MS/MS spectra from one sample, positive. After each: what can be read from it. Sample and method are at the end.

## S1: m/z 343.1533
105.0331 [100] (C7H5O+)
163.0766 [51]
281.2729 [11]
157.1014 [8] (C12H13+)
247.2283 [8]
168.0424 [8]
181.1597 [7]
282.2852 [7]
316.1904 [7]
289.1865 [7]
145.0135 [6] (C5H5O5+)
277.0979 [6]
298.2710 [6]
163.0298 [6]
Assignment: [M+H]+ of C20H22O5; probably Di(propylene glycol) dibenzoate, CC(COCC(C)OC(=O)c1ccccc1)OC(=O)c1ccccc1 or a near isomer. Retention time: 7.9 min.
Candidates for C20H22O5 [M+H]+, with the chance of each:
Di(propylene glycol) dibenzoate, CC(COCC(C)OC(=O)c1ccccc1)OC(=O)c1ccccc1 0.43
3-(2-benzoyloxypropoxy)propyl benzoate, CC(COCCCOC(=O)c1ccccc1)OC(=O)c1ccccc1 0.12
2-(2-benzoyloxypropoxy)propyl benzoate, CC(COC(=O)c1ccccc1)OCC(C)OC(=O)c1ccccc1 0.09
other 0.36

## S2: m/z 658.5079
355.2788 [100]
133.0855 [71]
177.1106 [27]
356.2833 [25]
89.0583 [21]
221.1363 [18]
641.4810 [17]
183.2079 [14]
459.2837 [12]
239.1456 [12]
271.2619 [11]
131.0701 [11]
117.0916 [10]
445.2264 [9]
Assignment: Ion formula C33H72NO11+; adduct and structure open. Retention time: 7.9 min.

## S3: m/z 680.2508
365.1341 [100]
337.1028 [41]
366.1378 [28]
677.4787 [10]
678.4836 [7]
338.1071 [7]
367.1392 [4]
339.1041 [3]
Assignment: Tentative formulas, best first: C25H47NO18P+, score 0.35; C30H43NNaO15+, score 0.23. Retention time: 7.9 min.

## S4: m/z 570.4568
133.0857 [100] (C6H13O3+)
89.0599 [47] (C4H9O2+)
177.1134 [19] (C11H15NO+•)
371.2271 [11] (C16H35O9+)
85.1018 [8] (C6H13+)
221.1370 [8] (C10H21O5+)
271.2656 [8]
553.4266 [7] (C29H61O9+)
117.0942 [7]
397.2891 [7]
183.2112 [7]
161.1139 [7]
315.2938 [6]
97.1024 [6]
Assignment: Likely formula C29H60O9 ([M+NH4]+, ion C29H64NO9+). Retention time: 7.9 min.

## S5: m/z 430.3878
311.2925 [100] (C20H39O2+)
179.0692 [29]
107.0842 [17]
199.1554 [12]
430.3874 [12] (precursor)
197.0813 [10]
159.1180 [10]
125.0648 [10]
159.0792 [9]
173.0964 [9]
312.2956 [9]
115.0238 [9]
123.1173 [9] (C9H15+)
397.3106 [9]
Assignment: Ion formula probably C25H52NO4+. Retention time: 7.9 min.

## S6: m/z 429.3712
311.2933 [100] (C20H39O2+)
393.3421 [27]
312.2962 [23]
133.1000 [17] (C10H13+)
253.1933 [14]
93.0713 [14]
201.1599 [14]
145.1013 [12] (C11H13+)
187.1437 [11]
105.0681 [11]
149.1318 [11] (C11H17+)
183.1199 [10]
355.2875 [10]
135.1175 [10]
Assignment: Ion formula probably C29H49O2+. Retention time: 8.0 min.

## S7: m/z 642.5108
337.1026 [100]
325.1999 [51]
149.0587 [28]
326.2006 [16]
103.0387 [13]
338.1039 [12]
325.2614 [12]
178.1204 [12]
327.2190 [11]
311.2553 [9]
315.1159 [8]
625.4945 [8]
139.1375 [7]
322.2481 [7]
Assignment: By mass alone: 103.0387 C4H7O3+. Retention time: 8.0 min.

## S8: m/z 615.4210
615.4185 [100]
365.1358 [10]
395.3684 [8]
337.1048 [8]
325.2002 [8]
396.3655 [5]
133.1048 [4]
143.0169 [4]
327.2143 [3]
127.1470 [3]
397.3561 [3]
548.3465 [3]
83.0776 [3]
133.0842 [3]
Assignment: Ion formula probably C35H60NaO7+. This ion alone may not settle the call. Retention time: 8.1 min.

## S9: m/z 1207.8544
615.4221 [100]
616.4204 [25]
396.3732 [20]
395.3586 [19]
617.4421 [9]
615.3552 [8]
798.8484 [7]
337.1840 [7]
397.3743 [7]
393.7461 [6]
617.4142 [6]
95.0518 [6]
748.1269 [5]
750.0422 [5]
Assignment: Ion formula probably C70H120NaO14+. This ion alone may not settle the call. Much of the strong signal is not assigned to this ion. Retention time: 8.1 min.

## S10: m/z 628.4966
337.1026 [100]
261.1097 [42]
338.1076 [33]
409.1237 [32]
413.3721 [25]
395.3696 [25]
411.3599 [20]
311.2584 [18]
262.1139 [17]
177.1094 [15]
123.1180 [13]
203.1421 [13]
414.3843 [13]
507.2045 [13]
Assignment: Ion formula probably C32H70NO10+. A better scan would help confirm this. Retention time: 8.1 min.

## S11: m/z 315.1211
105.0334 [100] (C7H5O+ benzoyl)
149.0580 [34]
150.0629 [11]
154.9438 [5]
118.0622 [4]
200.1175 [4]
77.0398 [3]
103.0410 [3]
190.0909 [3]
231.0870 [3]
293.1623 [3]
119.0850 [3]
145.1013 [2]
281.1076 [2]
Assignment: Likely Diethylene glycol dibenzoate, O=C(OCCOCCOC(=O)c1ccccc1)c1ccccc1 (C18H18O5, [M+H]+). Retention time: 8.1 min.
Candidates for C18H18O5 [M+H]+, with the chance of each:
Diethylene glycol dibenzoate, O=C(OCCOCCOC(=O)c1ccccc1)c1ccccc1 0.71
other 0.29

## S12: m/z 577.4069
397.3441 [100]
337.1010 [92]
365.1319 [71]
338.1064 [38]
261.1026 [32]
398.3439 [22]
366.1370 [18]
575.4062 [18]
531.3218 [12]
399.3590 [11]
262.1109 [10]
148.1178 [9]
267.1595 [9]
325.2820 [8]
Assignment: Ion formula probably C34H57O7+. Much of the strong signal is not assigned to this ion. Retention time: 8.1 min.

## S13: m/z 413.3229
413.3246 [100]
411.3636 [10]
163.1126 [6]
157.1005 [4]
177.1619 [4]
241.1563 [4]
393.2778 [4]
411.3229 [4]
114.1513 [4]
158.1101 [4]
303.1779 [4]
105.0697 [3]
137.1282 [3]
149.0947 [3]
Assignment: By mass alone: 157.1005 C12H13+, 105.0697 C8H9+. Retention time: 8.2 min.

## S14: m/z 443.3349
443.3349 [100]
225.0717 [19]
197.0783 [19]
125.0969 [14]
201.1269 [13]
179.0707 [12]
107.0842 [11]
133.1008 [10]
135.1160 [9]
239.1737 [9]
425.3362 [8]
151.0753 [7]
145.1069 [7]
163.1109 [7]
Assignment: By mass alone: 151.0753 C9H11O2+, 135.1160 C10H15+, 133.1008 C10H13+. Retention time: 8.2 min.

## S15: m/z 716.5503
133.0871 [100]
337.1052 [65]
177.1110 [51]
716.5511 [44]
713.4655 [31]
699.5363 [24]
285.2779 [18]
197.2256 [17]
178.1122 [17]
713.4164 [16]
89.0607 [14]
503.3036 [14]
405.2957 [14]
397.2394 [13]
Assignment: Likely formula C36H74O12 ([M+NH4]+, ion C36H78NO12+). Retention time: 8.2 min.

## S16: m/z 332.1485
149.0601 [100] (C9H9O2+)
105.0331 [85] (C7H5O+)
106.0388 [10]
150.0627 [5]
Assignment: [M+NH4]+ of C18H18O5; probably Diethylene glycol dibenzoate, O=C(OCCOCCOC(=O)c1ccccc1)c1ccccc1 or a near isomer. Retention time: 8.2 min.
Candidates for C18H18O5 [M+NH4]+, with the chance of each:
Diethylene glycol dibenzoate, O=C(OCCOCCOC(=O)c1ccccc1)c1ccccc1 0.47
other 0.53

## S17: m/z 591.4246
411.3611 [100] (C29H47O+)
412.3656 [22]
393.3507 [21] (C29H45+)
589.4340 [12]
157.0999 [7] (C12H13+)
394.3544 [6]
429.3691 [6]
337.1090 [5]
159.1172 [5] (C12H15+)
189.1301 [3]
133.0980 [3]
271.2002 [3]
97.1038 [3]
395.3669 [3]
Assignment: Likely formula C35H58O7 ([M+H]+, ion C35H59O7+). Retention time: 8.2 min.
Candidates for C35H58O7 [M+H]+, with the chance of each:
CCC(CCC(C)C1CCC2C3C(=O)C=C4CC(OC5OC(CO)C(O)C(O)C5O)CCC4(C)C3CCC12C)C(C)C 0.47
other 0.53

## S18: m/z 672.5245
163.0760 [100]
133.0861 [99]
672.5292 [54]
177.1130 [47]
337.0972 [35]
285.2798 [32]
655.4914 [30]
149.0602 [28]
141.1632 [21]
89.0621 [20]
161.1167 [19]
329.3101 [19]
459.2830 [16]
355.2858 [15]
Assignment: By mass alone: 161.1167 C8H17O3+, 141.1632 C10H21+, 133.0861 C6H13O3+. Retention time: 8.2 min.

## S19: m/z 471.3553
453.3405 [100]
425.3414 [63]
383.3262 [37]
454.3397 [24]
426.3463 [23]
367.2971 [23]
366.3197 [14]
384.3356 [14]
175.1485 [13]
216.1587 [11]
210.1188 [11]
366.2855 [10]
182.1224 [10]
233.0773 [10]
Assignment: Unknown. Retention time: 8.2 min.

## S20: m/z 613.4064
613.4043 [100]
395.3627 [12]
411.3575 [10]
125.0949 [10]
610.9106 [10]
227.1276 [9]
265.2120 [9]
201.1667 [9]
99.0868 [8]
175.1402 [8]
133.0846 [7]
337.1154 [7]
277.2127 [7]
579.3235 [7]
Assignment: Ion formula probably C35H58NaO7+. Retention time: 8.2 min.

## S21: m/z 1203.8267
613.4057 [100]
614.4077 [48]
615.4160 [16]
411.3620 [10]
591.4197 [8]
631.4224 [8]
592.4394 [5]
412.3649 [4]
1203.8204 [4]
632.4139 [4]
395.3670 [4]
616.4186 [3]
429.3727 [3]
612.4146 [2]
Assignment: Ion formula probably C70H116NaO14+. This ion alone may not settle the call. Much of the strong signal is not assigned to this ion. Retention time: 8.3 min.

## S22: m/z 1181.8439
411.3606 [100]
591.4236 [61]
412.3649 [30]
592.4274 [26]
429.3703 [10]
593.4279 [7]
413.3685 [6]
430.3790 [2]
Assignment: Ion formula C70H117O14+; adduct and structure open. Much of the strong signal is not assigned to this ion. Retention time: 8.3 min.

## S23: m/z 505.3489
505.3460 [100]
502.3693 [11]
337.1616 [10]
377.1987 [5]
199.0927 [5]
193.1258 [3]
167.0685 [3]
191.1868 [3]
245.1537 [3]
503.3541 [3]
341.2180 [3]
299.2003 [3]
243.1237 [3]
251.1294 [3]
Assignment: No confident match or formula. Retention time: 8.3 min.

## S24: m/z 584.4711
133.0860 [100] (C6H13O3+)
89.0613 [63]
309.0563 [18]
111.1160 [15] (C8H15+)
568.4406 [14] (C29H62NO9+)
567.4543 [14]
117.0906 [13] (C6H13O2+)
371.2195 [12]
136.1143 [11]
177.1085 [11]
291.0517 [11]
337.1081 [11]
327.2019 [10] (C14H31O8+)
582.4500 [10]
Assignment: Tentatively CCCCCCCCCCCCCCOCCOCCOCCOCCOCCOCCOCCOCCO or a related isomer (C30H62O9, [M+NH4]+). Retention time: 8.3 min.
Candidates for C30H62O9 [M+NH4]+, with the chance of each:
CCCCCCCCCCCCCCOCCOCCOCCOCCOCCOCCOCCOCCO 0.69
other 0.31

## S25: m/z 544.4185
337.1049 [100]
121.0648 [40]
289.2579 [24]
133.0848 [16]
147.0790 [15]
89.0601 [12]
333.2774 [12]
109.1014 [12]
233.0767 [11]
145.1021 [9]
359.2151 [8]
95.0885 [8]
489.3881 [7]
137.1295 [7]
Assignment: Ion formula probably C30H58NO7+. Much of the strong signal is not assigned to this ion. Retention time: 8.3 min.

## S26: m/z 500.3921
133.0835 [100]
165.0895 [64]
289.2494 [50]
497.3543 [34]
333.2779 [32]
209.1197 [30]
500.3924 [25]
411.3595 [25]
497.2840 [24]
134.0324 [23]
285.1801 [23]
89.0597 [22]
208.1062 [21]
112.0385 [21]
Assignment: By mass alone: 112.0385 C5H6NO2+, 89.0597 C4H9O2+. Retention time: 8.3 min.

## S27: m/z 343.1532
105.0338 [100] (C7H5O+)
163.0735 [34]
98.9768 [11]
81.0712 [7]
106.0398 [6]
95.0851 [6] (C7H11+)
78.0454 [5]
105.0710 [5]
325.1644 [5]
208.9669 [5]
279.2703 [5]
163.1498 [5]
240.1443 [4]
135.1155 [4]
Assignment: Likely formula C20H22O5 ([M+H]+, ion C20H23O5+). A better scan would help confirm this. Retention time: 8.4 min.
Candidates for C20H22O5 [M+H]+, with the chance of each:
Di(propylene glycol) dibenzoate, CC(COCC(C)OC(=O)c1ccccc1)OC(=O)c1ccccc1 0.34
2-(2-benzoyloxypropoxy)propyl benzoate, CC(COC(=O)c1ccccc1)OCC(C)OC(=O)c1ccccc1 0.09
other 0.57

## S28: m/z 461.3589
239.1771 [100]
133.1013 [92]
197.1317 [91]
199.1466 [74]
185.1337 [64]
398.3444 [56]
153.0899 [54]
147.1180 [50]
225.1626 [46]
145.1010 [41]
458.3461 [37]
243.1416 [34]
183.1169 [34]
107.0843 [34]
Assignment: Ion formula probably C29H49O4+. A better scan would help confirm this. Retention time: 8.4 min.

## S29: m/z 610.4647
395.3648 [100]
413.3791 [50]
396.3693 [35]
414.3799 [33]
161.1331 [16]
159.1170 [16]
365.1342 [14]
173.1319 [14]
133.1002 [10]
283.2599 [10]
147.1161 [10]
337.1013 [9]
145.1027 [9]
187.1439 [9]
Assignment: Ion formula C35H64NO7+; adduct and structure open. A better scan would help confirm this. Retention time: 8.4 min.

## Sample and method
Source: Homo sapiens
Mass spectrometer: maXis
Study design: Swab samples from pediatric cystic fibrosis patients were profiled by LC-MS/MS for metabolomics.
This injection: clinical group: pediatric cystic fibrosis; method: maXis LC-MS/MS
Project: Pediatric CF samples
